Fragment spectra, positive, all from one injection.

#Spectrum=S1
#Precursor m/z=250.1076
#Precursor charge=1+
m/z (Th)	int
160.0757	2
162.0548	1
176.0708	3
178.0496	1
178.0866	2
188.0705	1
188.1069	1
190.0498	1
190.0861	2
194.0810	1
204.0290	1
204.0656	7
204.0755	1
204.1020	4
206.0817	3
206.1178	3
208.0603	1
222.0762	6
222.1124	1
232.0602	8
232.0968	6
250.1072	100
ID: Ion formula C13H16NO4+; adduct and structure open. Estimated probability 0.99. Retention 92 s.
Peaks:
- 160.0757 = C10H10NO+ (C3H6O3 lost)
- 162.0548 = C9H8NO2+ (C4H8O2 lost)
- 176.0708 = C10H10NO2+ (C3H6O2 lost)
- 178.0496 = C9H8NO3+ (C4H8O lost)
- 178.0866 = C10H12NO2+ (C3H4O2 lost)
- 188.0705 = C11H10NO2+ (C2H6O2 lost)
- 188.1069 = C12H14NO+ (CH2O3 lost)
- 190.0498 = C10H8NO3+ (C3H8O lost)
- 190.0861 = C11H12NO2+ (C2H4O2 lost)
- 194.0810 = C10H12NO3+ (C3H4O lost)
- 204.0656 = C11H10NO3+ (C2H6O lost)
- 204.1020 = C12H14NO2+ (CH2O2 lost)
- 206.0817 = C11H12NO3+ (C2H4O lost)
- 206.1178 = C12H16NO2+ (CO2 lost)
- 222.0762 = C11H12NO4+ (C2H4 lost)
- 250.1072 = C13H16NO4+ (precursor)

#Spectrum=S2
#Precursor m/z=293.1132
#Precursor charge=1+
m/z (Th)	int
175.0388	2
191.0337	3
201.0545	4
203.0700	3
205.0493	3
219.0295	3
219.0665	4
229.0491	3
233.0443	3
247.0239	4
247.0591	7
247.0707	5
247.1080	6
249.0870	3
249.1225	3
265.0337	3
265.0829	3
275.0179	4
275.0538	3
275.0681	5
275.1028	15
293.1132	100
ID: Tentative composition C14H17N2O5+. May be an in-source fragment. Retention 96 s.

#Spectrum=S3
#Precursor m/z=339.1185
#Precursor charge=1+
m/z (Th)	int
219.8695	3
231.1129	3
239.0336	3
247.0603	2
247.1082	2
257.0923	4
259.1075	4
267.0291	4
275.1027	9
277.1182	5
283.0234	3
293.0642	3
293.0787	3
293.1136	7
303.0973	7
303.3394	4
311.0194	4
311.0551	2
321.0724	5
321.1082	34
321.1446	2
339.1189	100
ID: Tentative composition C15H19N2O7+. Retention 98 s.

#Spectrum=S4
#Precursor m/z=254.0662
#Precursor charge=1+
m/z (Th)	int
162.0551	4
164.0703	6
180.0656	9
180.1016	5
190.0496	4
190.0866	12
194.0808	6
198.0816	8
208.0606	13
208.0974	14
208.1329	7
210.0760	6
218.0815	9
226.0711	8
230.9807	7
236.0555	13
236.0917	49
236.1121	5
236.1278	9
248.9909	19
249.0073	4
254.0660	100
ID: Tentative composition C11H12NO6+. Retention 102 s.

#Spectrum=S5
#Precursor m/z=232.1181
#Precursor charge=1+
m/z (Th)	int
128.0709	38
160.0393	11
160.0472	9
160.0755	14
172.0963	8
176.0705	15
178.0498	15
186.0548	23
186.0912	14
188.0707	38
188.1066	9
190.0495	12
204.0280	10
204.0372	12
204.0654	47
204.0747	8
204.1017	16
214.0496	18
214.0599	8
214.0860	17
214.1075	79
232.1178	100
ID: Tentative composition C10H18NO5+. Retention 98 s.

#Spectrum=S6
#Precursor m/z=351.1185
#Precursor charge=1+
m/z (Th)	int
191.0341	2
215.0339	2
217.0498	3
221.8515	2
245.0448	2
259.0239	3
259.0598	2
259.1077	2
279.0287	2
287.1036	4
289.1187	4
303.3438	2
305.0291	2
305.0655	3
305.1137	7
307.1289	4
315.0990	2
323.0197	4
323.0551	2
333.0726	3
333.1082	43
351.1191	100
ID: Likely formula C16H18N2O7 ([M+H]+, ion C16H19N2O7+). Estimated probability 0.83. Retention 93 s.
Peaks:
- 191.0341 = C10H7O4+
- 215.0339 = C12H7O4+
- 217.0498 = C12H9O4+
- 245.0448 = C13H9O5+
- 259.0239 = C13H7O6+ (C3H12N2O lost)
- 287.1036 = C15H15N2O4+ (CH2O2 + H2O lost)
- 289.1187 = C15H17N2O4+ (CH2O3 lost)
- 305.1137 = C15H17N2O5+ (CH2O2 lost)
- 315.0990 = C16H15N2O5+ (2 H2O lost)
- 333.1082 = C16H17N2O6+ (H2O lost)
- 351.1191 = C16H19N2O7+ (precursor)
Candidates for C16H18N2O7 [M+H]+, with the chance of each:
- O=C(O)CCC(NC(Cc1c[nH]c2ccc(O)cc12)C(=O)O)C(=O)O (44%)
- not listed (56%)

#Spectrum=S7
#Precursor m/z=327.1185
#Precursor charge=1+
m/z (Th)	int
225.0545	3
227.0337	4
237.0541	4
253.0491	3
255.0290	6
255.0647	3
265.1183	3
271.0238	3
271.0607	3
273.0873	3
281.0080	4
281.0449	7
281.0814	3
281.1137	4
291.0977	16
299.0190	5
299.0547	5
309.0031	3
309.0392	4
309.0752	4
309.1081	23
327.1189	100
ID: Tentative composition C14H19N2O7+. Retention 95 s.

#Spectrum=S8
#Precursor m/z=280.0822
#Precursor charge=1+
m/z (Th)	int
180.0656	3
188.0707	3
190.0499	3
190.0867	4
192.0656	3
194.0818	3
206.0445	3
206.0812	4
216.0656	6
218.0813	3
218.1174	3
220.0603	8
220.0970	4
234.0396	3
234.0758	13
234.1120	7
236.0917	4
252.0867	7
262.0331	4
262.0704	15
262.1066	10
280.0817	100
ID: Likely formula C13H13NO6 ([M+H]+, ion C13H14NO6+). Retention 106 s.

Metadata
Instrument: Orbitrap QExactive HF
Preparation in this study: Solid-phase extracted DOM and algal extracts, reversed-phase LC, Orbitrap Q Exactive HF, positive mode MS2.
Run type: standard
Material: Suwannee River NOM reference standard
Project: DOM Interlab-LCMS 2021 - lab15
